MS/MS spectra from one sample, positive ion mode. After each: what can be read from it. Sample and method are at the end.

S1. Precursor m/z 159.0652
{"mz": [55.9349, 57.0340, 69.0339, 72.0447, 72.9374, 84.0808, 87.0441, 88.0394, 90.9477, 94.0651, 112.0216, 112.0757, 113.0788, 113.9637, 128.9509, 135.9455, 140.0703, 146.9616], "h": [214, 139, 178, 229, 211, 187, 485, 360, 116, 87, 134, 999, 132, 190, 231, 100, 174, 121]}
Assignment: Small ions: 94.0651 C6H8N+, 88.0394 C3H6NO2+, 87.0441 C4H7O2+, 69.0339 C4H5O+, 57.0340 C3H5O+. It comes off at 0.4 min.

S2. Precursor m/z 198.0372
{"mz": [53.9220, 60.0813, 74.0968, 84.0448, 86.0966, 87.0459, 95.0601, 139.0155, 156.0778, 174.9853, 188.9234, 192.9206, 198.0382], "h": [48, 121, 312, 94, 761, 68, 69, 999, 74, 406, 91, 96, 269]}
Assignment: Tentative composition C6H9NNaO5+. Another ion of the same compound would help confirm this. Much of the strong signal is not assigned to this ion. It comes off at 0.4 min.

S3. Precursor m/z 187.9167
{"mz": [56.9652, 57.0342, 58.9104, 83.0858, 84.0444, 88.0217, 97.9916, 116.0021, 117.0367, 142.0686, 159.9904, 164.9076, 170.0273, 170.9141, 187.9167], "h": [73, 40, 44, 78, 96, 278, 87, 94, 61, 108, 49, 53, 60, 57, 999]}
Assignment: Likely inorganic or metal-containing ion. This scan alone may not settle the call. It comes off at 0.4 min.

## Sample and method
Organism: Mus musculus
Acquired on: Q Exactive
Preparation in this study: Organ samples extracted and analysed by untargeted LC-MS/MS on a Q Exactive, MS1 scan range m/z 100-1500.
Sex: female
Material: brain
Project: ABX 3D Mouse Plates 22-28
